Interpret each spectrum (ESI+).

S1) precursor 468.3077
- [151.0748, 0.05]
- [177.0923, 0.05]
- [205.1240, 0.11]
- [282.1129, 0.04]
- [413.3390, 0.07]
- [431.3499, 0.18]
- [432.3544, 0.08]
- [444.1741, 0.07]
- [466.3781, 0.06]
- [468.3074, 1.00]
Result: Composition C27H43NNaO4+; not identified further. Another ion of the same compound would help confirm this. Observed at 8.6 min.

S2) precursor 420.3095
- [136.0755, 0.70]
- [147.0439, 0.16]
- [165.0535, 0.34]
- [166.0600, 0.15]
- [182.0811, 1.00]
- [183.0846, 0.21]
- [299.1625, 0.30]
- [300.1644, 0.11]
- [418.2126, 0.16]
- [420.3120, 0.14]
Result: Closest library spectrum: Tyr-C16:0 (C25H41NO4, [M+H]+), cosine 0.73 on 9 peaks; too weak to name it. No confident formula. Observed at 8.7 min.

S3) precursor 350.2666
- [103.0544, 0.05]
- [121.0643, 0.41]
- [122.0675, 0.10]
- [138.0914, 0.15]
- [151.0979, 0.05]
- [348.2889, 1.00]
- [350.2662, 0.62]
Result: Composition C19H37NNaO3+; not identified further. Another ion of the same compound would help confirm this. Observed at 8.6 min.

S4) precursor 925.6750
- [339.2677, 0.07] (C24H35O+)
- [357.2791, 1.00] (C24H37O2+)
- [358.2824, 0.25]
- [359.2859, 0.04]
- [445.3301, 0.21] (C28H45O4+)
- [446.3326, 0.07]
- [463.3409, 0.06] (C28H47O5+)
Result: Ion formula probably C56H93O10+. Likely class: Steroids and steroid derivatives. Observed at 8.7 min.
Structure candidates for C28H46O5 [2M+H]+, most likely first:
25% CC(CCC(=O)OCC=CCO)C1CCC2C3CCC4CC(O)CCC4(C)C3CC(O)C12C
7% CCCC(=O)OC1CCC2(C)C(C1)CC(O)C1C2CCC2(C)C(C(C)CCC(=O)O)CCC12 (in silico)
6% CC(C)C(=O)OC1CCC2(C)C(CCC3C2CC(O)C2(C)C(C(C)CCC(=O)O)CCC32)C1
4% CC(CCC(=O)O)C1CCC2C3C(O)CC4CC(OCC=CCO)CCC4(C)C3CCC12C
58% something else

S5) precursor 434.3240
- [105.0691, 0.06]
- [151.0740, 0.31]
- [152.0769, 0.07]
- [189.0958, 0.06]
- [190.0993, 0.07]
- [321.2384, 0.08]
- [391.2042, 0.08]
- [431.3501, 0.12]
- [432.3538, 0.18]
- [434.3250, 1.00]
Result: Composition C24H45NNaO4+; not identified further. Another ion of the same compound would help confirm this. Observed at 8.6 min.

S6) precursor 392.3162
- [132.1020, 1.00] (C6H14NO2+)
- [133.1043, 0.08]
- [135.1167, 0.05] (C10H15+)
- [163.1472, 0.07] (C12H19+)
- [243.2104, 0.09] (C18H27+ loss of C6H15NO3)
- [261.2212, 0.17] (C18H29O+ loss of C6H13NO2)
- [346.3103, 0.21] (C23H40NO+ loss of CH2O2)
- [347.3118, 0.06]
- [374.3026, 0.05]
- [392.3164, 0.20] (precursor)
Result: Ion C24H42NO3+, likely [M+H]+ of C24H41NO3; structure open. Likely class: Carboxylic acids and derivatives. Observed at 8.9 min.

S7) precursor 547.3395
- [173.0571, 0.04] (C4H14O5P+)
- [174.0583, 0.01]
- [358.2816, 0.01]
- [359.2816, 0.02] (C20H39O5+ loss of C8H13O3P)
- [397.2720, 0.17]
- [398.2722, 0.06]
- [399.2758, 0.01]
- [544.4731, 0.01]
- [547.3399, 1.00] (precursor)
Result: Ion formula probably C28H52O8P+. Another ion of the same compound would help confirm this. Observed at 9.2 min.

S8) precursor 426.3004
- [107.0880, 0.05]
- [120.0815, 0.46] (C8H10N+)
- [121.0844, 0.06]
- [166.0866, 1.00] (C9H12NO2+)
- [167.0894, 0.09]
- [261.2199, 0.09] (C18H29O+ loss of C9H11NO2)
- [262.2216, 0.06]
- [304.1897, 0.05] (C18H26NO3+ loss of C9H14)
- [380.2927, 0.07] (C26H38NO+ loss of CH2O2)
- [426.2994, 0.14] (precursor)
Result: Ion C27H40NO3+, likely [M+H]+ of C27H39NO3; structure open. Likely class: Carboxylic acids and derivatives. Observed at 9.0 min.

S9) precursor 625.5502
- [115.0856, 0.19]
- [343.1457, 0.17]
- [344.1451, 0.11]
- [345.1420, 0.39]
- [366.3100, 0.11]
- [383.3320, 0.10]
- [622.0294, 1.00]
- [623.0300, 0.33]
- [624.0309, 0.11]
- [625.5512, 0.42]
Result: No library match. No confident formula. Fragments with one fitting formula: 115.0856 C5H11N2O+. Observed at 9.0 min.

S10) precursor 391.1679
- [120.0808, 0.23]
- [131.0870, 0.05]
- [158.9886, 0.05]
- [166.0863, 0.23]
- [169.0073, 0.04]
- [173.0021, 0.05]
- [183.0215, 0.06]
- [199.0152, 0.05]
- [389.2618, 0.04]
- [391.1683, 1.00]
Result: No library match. No confident formula. Fragments with one fitting formula: 120.0808 C8H10N+. Observed at 9.3 min.

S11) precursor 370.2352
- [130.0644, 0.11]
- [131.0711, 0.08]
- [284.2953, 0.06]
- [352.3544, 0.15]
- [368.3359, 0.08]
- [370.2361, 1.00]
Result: Composition C21H33NNaO3+; not identified further. Another ion of the same compound would help confirm this. Observed at 7.9 min.

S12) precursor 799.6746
- [118.0862, 0.65] (C5H12NO2+)
- [265.2495, 0.16]
- [336.3282, 0.10] (C22H42NO+)
- [382.3315, 1.00] (C23H44NO3+)
- [383.3340, 0.25]
- [384.3334, 0.07]
- [400.3417, 0.85] (C23H46NO4+)
- [401.3443, 0.26]
- [422.3262, 0.06] (C25H44NO4+)
- [538.5226, 0.07] (C34H68NO3+)
Result: Ion formula probably C46H91N2O8+. Observed at 7.9 min.

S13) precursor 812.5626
- [184.0751, 0.06] (C12H10NO+)
- [308.2942, 0.08] (C20H38NO+)
- [326.3036, 0.15] (C20H40NO2+)
- [534.5240, 0.10] (C35H68NO2+)
- [552.5317, 1.00] (C35H70NO3+)
- [553.5355, 0.30]
- [554.5394, 0.07]
- [570.5380, 0.07]
- [812.5560, 0.11] (precursor)
Result: Ion C41H83NO12P+, likely [M+H]+ of C41H82NO12P; structure open. Observed at 7.9 min.

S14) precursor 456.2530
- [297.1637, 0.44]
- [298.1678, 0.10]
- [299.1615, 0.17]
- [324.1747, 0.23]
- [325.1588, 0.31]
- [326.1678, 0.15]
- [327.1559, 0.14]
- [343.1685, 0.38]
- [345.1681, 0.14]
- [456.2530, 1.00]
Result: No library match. Tentative formulas, best first: C22H38N3O5S+ (73% of fragment height). Observed at 9.5 min.

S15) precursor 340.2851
- [121.1018, 0.09] (C9H13+)
- [132.1019, 1.00] (C6H14NO2+)
- [133.1053, 0.16]
- [135.1175, 0.10] (C10H15+)
- [209.1893, 0.11] (C14H25O+ loss of C6H13NO2)
- [263.2376, 0.19] (C18H31O+ loss of C2H7NO2)
- [277.2123, 0.10]
- [294.2816, 0.19]
- [322.2733, 0.07] (C20H36NO2+ loss of H2O)
- [340.2829, 0.25] (precursor)
Result: Probably FA 14:1 amide of leucine, C20H37NO3, as [M+H]+. Observed at 8.2 min.

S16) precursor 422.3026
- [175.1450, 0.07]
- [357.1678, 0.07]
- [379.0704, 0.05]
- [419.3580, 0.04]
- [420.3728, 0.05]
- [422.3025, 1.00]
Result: Composition C26H41NNaO2+; not identified further. Another ion of the same compound would help confirm this. Observed at 9.1 min.

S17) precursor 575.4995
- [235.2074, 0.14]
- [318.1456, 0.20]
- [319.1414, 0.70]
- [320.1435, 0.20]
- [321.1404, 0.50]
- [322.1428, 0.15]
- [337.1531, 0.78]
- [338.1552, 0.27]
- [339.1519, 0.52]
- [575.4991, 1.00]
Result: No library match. No confident formula. Observed at 9.2 min.

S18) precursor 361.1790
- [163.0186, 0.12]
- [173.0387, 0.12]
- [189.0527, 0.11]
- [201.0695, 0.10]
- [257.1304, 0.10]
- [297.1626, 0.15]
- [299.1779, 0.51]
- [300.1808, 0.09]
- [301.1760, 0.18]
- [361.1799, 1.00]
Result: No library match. No confident formula. Mass differences fit CH2O2 + H2O to 297.1626. Observed at 8.6 min.

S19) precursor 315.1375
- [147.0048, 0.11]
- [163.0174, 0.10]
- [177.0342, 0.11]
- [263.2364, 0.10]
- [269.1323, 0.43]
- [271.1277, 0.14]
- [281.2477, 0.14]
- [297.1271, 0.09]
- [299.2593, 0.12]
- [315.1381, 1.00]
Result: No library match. No confident formula. Mass differences fit H2O to 297.1271, CH2O2 to 269.1323. Observed at 8.5 min.

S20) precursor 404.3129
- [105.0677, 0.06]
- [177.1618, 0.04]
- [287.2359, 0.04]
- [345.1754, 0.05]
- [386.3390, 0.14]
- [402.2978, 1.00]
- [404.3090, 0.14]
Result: Ion formula probably C23H43NNaO3+. Another ion of the same compound would help confirm this. Observed at 9.1 min.

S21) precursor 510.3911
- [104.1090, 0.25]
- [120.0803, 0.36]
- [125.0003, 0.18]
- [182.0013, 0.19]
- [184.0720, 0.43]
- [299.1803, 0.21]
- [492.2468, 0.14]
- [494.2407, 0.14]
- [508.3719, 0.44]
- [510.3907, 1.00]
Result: Ion C26H57NO6P+, likely [M+H]+ of C26H56NO6P; structure open. Observed at 8.3 min.

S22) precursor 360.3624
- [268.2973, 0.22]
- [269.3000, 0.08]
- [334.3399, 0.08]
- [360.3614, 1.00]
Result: Composition C25H46N+; not identified further. A better scan would help confirm this. Observed at 8.8 min.

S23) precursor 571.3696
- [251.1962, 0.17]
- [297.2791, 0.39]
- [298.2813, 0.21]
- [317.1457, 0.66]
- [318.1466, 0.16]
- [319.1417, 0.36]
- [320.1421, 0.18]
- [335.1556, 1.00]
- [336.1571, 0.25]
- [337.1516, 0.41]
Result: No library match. No confident formula. Observed at 9.2 min.

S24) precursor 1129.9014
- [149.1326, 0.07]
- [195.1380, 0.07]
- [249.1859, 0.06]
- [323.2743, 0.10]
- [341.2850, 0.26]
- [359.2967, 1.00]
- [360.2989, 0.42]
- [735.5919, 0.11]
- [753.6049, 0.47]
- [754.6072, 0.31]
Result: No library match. No confident formula. Fragments with one fitting formula: 149.1326 C11H17+. Observed at 7.8 min.

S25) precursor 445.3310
- [133.1010, 0.05] (C10H13+)
- [135.1161, 0.06] (C10H15+)
- [147.1159, 0.06] (C11H15+)
- [149.1322, 0.05] (C11H17+)
- [161.1325, 0.06] (C12H17+)
- [215.1792, 0.10] (C16H23+)
- [247.1696, 0.05] (C16H23O2+ loss of C12H22O2)
- [339.2680, 0.10] (C24H35O+ loss of C4H10O3)
- [357.2791, 1.00] (C24H37O2+ loss of C4H8O2)
- [358.2824, 0.26]
Result: [M+H-H2O]+ of C28H46O5; a weak lead is CC(CCC(=O)OCC=CCO)C1CCC2C3CCC4CC(O)CCC4(C)C3CC(O)C12C or something close to it. Likely class: Steroids and steroid derivatives. Observed at 8.6 min.
Structure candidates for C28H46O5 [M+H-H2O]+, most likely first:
32% CC(CCC(=O)OCC=CCO)C1CCC2C3CCC4CC(O)CCC4(C)C3CC(O)C12C
20% CC(CCC(=O)OCC=CCO)C1CCC2C3C(O)CC4CC(O)CCC4(C)C3CCC12C
48% something else

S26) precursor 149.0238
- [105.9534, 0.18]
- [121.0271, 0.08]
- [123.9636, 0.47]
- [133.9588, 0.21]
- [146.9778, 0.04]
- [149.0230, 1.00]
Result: Reads as inorganic or metal-containing ion. Observed at 7.8 min.

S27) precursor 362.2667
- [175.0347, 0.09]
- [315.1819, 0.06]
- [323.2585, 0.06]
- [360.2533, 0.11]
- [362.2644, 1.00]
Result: Ion formula probably C20H37NNaO3+. Observed at 8.2 min.

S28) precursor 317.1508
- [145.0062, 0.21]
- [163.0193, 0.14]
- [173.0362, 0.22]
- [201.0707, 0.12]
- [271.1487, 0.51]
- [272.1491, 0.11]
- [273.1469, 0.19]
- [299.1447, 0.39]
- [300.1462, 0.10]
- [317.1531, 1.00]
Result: Ion formula probably C22H21O2+. Observed at 9.2 min.

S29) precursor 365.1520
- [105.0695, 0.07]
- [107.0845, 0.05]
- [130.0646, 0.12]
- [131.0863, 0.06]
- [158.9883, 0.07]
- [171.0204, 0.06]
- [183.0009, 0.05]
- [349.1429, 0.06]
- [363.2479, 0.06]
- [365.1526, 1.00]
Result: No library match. No confident formula. Fragments with one fitting formula: 131.0863 C10H11+, 130.0646 C9H8N+, 105.0695 C8H9+. Observed at 8.8 min.

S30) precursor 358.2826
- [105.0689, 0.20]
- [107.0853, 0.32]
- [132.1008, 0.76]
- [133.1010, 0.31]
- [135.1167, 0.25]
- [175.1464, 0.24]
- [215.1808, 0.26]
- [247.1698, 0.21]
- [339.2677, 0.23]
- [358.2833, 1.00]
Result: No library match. No confident formula. Fragments with one fitting formula: 135.1167 C10H15+, 133.1010 C10H13+, 107.0853 C8H11+. Observed at 9.3 min.

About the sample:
Organism or sample type: Homo sapiens
Acquired on: maXis
Study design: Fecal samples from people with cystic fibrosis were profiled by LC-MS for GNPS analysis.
Material: feces
Clinical group: cystic fibrosis
Title: CF Fecal study
